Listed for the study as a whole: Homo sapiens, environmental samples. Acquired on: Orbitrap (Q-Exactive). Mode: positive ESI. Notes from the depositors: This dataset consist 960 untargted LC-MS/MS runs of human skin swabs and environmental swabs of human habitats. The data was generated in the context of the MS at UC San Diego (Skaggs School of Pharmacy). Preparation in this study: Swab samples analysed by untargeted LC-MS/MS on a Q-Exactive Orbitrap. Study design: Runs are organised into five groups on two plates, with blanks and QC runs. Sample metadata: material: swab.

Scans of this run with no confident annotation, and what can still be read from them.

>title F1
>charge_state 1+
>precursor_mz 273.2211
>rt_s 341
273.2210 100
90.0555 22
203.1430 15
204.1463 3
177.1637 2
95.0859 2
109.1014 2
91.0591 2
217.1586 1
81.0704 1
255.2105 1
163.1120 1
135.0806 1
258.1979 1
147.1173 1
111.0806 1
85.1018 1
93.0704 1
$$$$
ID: C19H29O+; most likely C19H28O as [M+H]+. No structure assigned.

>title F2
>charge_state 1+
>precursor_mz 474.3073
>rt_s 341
331.1927 100
377.3258 61 "C21H45O5+"
89.0602 59 "C4H9O2+"
195.1226 31 "C8H19O5+"
133.0860 23 "C6H13O3+"
378.3291 17
332.1959 15
411.1493 10
85.1018 8 "C6H13+"
177.1120 7 "C8H17O4+"
313.1806 6
107.0706 5 "C4H11O3+"
419.1980 4
393.1385 4
287.1666 4
151.0966 4 "C6H15O4+"
285.1504 4
311.1662 4
$$$$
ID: Ion formula probably C21H48NO8S+. This scan alone may not settle the call.
Structure candidates for C21H44O8S [M+NH4]+, most likely first: CCCCCCCCCCCCCOCCOCCOCCOCCOS(=O)(=O)O 27% | not listed 73%

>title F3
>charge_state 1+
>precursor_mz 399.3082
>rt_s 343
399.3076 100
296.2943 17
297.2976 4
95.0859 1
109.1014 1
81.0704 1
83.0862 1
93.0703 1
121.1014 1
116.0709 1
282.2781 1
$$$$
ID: Ion formula probably C21H44NaO5+.

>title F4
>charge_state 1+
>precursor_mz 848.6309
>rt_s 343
89.0602 100 "C4H9O2+"
133.0860 60 "C6H13O3+"
177.1120 20 "C8H17O4+"
85.1017 16 "C6H13+"
87.0446 15 "C4H7O2+"
117.0912 11 "C6H13O2+"
311.2941 6 "C20H39O2+"
131.0704 5 "C6H11O3+"
285.2787 5 "C18H37O2+"
848.6328 5 "C42H90NO15+ (precursor)"
97.1016 5 "C7H13+"
90.0635 5
221.1380 4 "C10H21O5+"
83.0861 4
134.0893 3
175.0966 3
447.3469 3
329.3046 3
$$$$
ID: C42H90NO15+; most likely C42H86O15 as [M+NH4]+. No structure assigned. Class: Organooxygen compounds.
Structure candidates for C42H86O15 [M+NH4]+, most likely first: CCCCCCCCCCCCCCOCCOCCOCCOCCOCCOCCOCCOCCOCCOCCOCCOCCOCCOCCO 47% | not listed 53%

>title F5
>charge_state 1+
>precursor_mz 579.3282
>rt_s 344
262.9948 100 "C8H8O8P+"
180.9895 77 "C4H6O6P+"
234.9998 49 "C7H8O7P+"
319.0572 21
244.9842 20 "C8H6O7P+"
237.0518 15 "C8H14O6P+"
162.9789 14 "C4H4O5P+"
152.9946 14 "C3H6O5P+"
219.0051 14 "C7H8O6P+"
449.1928 13 "C20H34O9P+"
375.1194 11
263.9981 10
216.9892 8 "C7H6O6P+"
393.1300 8 "C16H26O9P+"
145.0047 6 "C5H6O3P+"
293.1143 6 "C12H22O6P+"
191.0101 5 "C6H8O5P+"
207.0051 4 "C6H8O6P+"
$$$$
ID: Ion formula probably C28H52O10P+.

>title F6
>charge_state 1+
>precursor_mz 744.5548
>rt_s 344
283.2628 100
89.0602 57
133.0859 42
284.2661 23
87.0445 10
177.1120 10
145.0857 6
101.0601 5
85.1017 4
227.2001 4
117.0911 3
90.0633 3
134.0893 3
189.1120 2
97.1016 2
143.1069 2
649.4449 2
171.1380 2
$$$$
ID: Small ions: 133.0859 C6H13O3+, 89.0602 C4H9O2+, 87.0445 C4H7O2+.

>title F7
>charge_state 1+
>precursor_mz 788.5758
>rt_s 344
283.2627 100 "C18H35O2+"
89.0602 56 "C4H9O2+"
133.0859 44 "C6H13O3+"
284.2661 22
87.0445 13 "C4H7O2+"
177.1121 12 "C8H17O4+"
145.0860 7 "C7H13O3+"
227.2003 5 "C14H27O2+"
283.2333 5
101.0612 5
117.0914 5 "C6H13O2+"
85.1017 4 "C6H13+"
143.1067 4
173.1535 4
283.2198 3
134.0892 3
199.1721 3
189.1148 3
$$$$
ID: Ion formula probably C39H82NO14+. This scan alone may not settle the call.
Structure candidates for C39H78O14 [M+NH4]+, most likely first: CCCCCCCCCCCCCCC(=O)OCCOCCOCCOCCOCCOCCOCCOCCOCCOCCOCCOCCO 20% | not listed 80%

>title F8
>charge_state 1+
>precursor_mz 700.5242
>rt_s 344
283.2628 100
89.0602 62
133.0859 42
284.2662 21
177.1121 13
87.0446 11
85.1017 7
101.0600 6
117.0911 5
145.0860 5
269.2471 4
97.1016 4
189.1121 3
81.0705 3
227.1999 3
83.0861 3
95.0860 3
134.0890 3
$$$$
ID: Small ions: 133.0859 C6H13O3+, 117.0911 C6H13O2+, 101.0600 C5H9O2+, 89.0602 C4H9O2+, 87.0446 C4H7O2+, 85.1017 C6H13+.
